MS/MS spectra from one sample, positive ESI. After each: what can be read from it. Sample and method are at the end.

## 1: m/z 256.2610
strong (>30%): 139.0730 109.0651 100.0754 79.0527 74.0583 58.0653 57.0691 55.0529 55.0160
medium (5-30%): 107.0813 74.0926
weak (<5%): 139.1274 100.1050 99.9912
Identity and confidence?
C16H34NO+; most likely C16H33NO as [M+H]+. No structure assigned. A better scan would help confirm this. Confidence 0.84. Observed at 2373 s.
Chance of each structure for C16H33NO [M+H]+: Palmitamide, CCCCCCCCCCCCCCCC(N)=O 29%; other 71%

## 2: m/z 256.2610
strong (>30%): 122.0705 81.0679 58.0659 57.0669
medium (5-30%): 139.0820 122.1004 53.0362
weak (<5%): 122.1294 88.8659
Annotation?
Best ion formula, uncertain: C16H34NO+. A better scan would help confirm this. Much of the strong signal is not assigned to this ion. Observed at 2382 s.

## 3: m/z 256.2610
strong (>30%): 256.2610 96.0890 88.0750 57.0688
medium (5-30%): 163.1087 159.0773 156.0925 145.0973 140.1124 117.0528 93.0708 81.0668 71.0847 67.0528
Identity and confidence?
C16H34NO+; most likely C16H33NO as [M+H]+. No structure assigned. Observed at 2386 s.

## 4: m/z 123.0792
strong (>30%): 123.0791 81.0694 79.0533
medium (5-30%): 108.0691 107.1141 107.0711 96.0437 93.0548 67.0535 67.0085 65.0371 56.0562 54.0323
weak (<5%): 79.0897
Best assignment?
Losses from the precursor: C2H2O to 81.0694. C8H11O+; most likely C8H10O as [M+H]+. No structure assigned. Confidence 0.79. Observed at 2390 s.
Chance of each structure for C8H10O [M+H]+: octa-1,3,5,6-tetraen-1-ol, CC=C=CC=CC=CO 4%; 1-methylbicyclo[3.2.0]hept-2-en-6-one, CC12C=CCC1C(=O)C2 3%; 6-methylhepta-1,3,6-trien-1-one, C=C(C)CC=CC=C=O 3%; other 90%

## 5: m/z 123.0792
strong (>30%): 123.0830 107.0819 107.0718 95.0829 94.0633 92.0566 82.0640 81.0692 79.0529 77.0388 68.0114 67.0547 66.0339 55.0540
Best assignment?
Losses from the precursor: C2H2O to 81.0692, C2H6O to 77.0388. Low-mass fragments fit 82.0640 C5H8N+, 81.0692 C6H9+, 79.0529 C6H7+, 77.0388 C6H5+, 67.0547 C5H7+, 66.0339 C4H4N+, 55.0540 C4H7+. Observed at 2394 s.

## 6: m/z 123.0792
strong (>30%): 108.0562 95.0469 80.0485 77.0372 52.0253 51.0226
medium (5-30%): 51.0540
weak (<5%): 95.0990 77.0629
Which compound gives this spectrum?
Losses from the precursor: C2H4 to 95.0469, C2H6O to 77.0372. C8H11O+; most likely C8H10O as [M+H]+. No structure assigned. A better scan would help confirm this. Confidence 0.86. Observed at 2394 s.
Chance of each structure for C8H10O [M+H]+: 3,4-Xylenol, Cc1ccc(O)cc1C 35%; Ethyl phenyl ether, CCOc1ccccc1 4%; 4-oxatetracyclo[4.2.1.02,5.03,7]nonane, C1C2CC3C1C1OC3C21 3%; other 58%

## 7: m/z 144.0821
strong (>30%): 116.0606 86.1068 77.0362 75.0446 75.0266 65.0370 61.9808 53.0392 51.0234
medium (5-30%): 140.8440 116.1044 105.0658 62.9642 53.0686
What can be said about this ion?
Low-mass fragments fit 51.0234 C4H3+. Observed at 2399 s.

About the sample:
Source: Brachypodium distachyon
Acquired on: 6520 Quadrupole Time-of-Flight LC/MS
Material: plant growth solution
Strain: Bd21 and SBW25
Data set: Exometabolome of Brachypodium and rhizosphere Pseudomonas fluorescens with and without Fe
